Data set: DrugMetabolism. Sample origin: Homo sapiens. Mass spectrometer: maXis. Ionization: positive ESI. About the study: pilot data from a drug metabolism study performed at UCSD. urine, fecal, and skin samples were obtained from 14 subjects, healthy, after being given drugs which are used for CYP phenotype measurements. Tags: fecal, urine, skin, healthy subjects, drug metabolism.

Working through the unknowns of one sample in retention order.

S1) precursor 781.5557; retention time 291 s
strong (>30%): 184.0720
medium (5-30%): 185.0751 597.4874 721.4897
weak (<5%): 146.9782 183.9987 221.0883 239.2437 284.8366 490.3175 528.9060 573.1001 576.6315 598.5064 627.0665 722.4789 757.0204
Tentative composition C44H79NO8P+. The selected precursor is its M+1 isotope peak.

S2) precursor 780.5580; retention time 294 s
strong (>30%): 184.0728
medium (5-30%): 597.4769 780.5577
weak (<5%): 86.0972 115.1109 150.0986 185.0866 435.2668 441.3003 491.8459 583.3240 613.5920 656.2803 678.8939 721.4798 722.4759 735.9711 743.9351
A weak lead: PC 36:5, C44H78NO8P, [M+H]+. A better scan would help confirm this.
Fragment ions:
  184.0728 = C5H15NO4P+
  780.5577 = C44H79NO8P+ precursor

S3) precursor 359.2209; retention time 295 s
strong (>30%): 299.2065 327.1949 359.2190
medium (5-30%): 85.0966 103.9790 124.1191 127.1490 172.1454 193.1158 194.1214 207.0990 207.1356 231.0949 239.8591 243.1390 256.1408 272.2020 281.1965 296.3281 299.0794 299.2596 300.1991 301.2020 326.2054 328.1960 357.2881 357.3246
Tentative composition C22H31O4+. A better scan would help confirm this.
Fragment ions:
  127.1490 = C9H19+
  207.0990 = C12H15O3+ loss of C10H16O
  207.1356 = C13H19O2+ loss of C9H12O2
  243.1390 = C16H19O2+ loss of C6H12O2
  327.1949 = C21H27O3+ loss of CH4O
  359.2190 = C22H31O4+ precursor

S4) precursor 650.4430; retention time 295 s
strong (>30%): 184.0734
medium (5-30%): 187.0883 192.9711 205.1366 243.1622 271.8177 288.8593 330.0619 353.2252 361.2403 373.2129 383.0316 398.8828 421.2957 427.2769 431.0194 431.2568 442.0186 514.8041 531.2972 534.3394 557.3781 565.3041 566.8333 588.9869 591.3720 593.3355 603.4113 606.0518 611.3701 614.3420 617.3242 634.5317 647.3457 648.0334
A weak lead: PC 25:1;O, C33H64NO9P, [M+H]+. A better scan would help confirm this.
Fragment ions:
  373.2129 = C19H34O5P+
  427.2769 = C20H44O7P+
  431.2568 = C22H40O6P+
  557.3781 = C27H58O9P+ loss of C6H7N

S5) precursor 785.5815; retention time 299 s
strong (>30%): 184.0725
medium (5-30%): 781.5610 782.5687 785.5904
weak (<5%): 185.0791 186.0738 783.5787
Tentative composition C43H82N2O8P+. A better scan would help confirm this.
Fragment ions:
  184.0725 = C5H15NO4P+
  185.0791 = C9H13O4+

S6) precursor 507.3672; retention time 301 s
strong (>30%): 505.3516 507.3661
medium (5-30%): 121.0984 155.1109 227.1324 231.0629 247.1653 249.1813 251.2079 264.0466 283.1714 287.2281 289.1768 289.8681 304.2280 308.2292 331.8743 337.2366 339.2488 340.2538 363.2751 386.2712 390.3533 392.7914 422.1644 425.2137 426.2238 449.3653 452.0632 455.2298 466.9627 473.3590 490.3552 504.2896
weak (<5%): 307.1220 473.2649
Tentative composition C30H51O6+. A better scan would help confirm this.

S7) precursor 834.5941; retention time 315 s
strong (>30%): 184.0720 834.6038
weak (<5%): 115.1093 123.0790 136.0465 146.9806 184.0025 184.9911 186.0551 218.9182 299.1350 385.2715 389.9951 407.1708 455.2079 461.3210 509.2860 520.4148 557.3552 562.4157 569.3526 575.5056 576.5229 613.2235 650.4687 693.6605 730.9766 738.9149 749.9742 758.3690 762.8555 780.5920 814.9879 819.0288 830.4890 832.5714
A weak lead: PC 40:6, C48H84NO8P, [M+H]+. A better scan would help confirm this.
Fragment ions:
  184.0720 = C5H15NO4P+
  186.0551 = C11H8NO2+
  575.5056 = C37H67O4+
  834.6038 = C48H85NO8P+ precursor

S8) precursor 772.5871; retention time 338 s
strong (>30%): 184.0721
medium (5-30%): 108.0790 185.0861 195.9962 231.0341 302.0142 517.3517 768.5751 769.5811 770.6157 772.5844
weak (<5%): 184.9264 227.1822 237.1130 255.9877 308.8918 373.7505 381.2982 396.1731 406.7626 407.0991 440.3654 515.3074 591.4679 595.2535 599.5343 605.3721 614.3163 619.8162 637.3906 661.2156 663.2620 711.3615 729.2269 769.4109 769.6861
Tentative composition C43H83NO8P+.
Fragment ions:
  108.0790 = C7H10N+
  184.0721 = C5H15NO4P+
  237.1130 = C13H17O4+
  381.2982 = C23H41O4+
  772.5844 = C43H83NO8P+ precursor

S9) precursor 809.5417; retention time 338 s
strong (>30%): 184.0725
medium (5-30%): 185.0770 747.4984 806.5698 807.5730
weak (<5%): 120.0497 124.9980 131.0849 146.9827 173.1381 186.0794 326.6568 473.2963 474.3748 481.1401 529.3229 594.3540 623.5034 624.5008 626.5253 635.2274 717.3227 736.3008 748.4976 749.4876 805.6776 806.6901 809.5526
Tentative composition C44H78N2O9P+.
Fragment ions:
  146.9827 = C4H4O4P+
  184.0725 = C5H15NO4P+

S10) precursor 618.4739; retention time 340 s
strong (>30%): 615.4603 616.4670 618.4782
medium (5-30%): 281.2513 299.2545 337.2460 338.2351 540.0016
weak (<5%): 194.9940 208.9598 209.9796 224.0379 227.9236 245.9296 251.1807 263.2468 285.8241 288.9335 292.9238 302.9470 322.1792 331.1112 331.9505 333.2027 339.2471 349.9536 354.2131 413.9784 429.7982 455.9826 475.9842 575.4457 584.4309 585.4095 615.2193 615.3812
Tentative composition C36H66NaO6+. The selected precursor is its M+1 isotope peak.

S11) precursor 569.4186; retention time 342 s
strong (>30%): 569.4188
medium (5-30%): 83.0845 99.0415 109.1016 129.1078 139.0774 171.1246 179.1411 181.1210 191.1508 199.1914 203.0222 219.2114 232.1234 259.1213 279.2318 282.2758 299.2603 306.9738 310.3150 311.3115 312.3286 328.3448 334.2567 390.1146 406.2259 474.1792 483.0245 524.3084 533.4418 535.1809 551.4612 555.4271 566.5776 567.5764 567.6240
Neutral losses: HCl to 533.4418. Fragments with one fitting formula: 109.1016 C8H13+, 83.0845 C6H11+.

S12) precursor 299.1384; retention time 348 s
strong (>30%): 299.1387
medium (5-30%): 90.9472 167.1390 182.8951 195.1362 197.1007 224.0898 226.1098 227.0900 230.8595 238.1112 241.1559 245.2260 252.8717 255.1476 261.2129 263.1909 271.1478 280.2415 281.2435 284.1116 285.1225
Tentative composition C17H19N2O3+. A better scan would help confirm this.

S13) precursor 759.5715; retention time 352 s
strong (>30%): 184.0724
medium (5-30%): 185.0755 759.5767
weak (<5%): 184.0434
Likely the lipid PC 34:2 (C42H80NO8P, [M+H]+). The selected precursor is its M+1 isotope peak.

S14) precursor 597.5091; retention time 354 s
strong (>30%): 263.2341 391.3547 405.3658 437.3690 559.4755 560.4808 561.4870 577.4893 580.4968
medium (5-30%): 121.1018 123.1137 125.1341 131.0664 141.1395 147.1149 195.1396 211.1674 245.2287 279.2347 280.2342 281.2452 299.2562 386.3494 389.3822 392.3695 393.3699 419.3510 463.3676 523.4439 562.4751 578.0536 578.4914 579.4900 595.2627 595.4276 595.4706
Tentative composition C36H69O6+.

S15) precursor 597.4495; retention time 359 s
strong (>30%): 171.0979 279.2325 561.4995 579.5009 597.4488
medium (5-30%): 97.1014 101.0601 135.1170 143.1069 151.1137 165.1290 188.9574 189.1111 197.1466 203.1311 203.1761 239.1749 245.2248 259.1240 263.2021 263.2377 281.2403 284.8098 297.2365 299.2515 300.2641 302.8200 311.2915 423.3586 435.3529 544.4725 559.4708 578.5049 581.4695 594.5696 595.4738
Tentative composition C38H61O5+. A better scan would help confirm this. Much of the strong signal is not assigned to this ion.

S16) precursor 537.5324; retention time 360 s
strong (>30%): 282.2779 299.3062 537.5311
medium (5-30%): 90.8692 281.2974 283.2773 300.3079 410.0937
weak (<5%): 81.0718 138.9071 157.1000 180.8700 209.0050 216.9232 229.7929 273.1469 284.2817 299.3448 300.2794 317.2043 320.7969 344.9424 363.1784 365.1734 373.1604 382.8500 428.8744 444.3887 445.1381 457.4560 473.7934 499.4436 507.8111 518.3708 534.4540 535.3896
[M+H]+ of C34H68N2O2; a weak lead is N-[2-(hexadecanoylamino)ethyl]hexadecanamide, CCCCCCCCCCCCCCCC(=O)NCCNC(=O)CCCCCCCCCCCCCCC or something close to it. A better scan would help confirm this.
Fragment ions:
  282.2779 = C18H36NO+
  299.3062 = C18H39N2O+
  537.5311 = C34H69N2O2+ precursor
Chance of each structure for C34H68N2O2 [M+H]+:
  N-[2-(hexadecanoylamino)ethyl]hexadecanamide, CCCCCCCCCCCCCCCC(=O)NCCNC(=O)CCCCCCCCCCCCCCC (63%)
  none of these (37%)
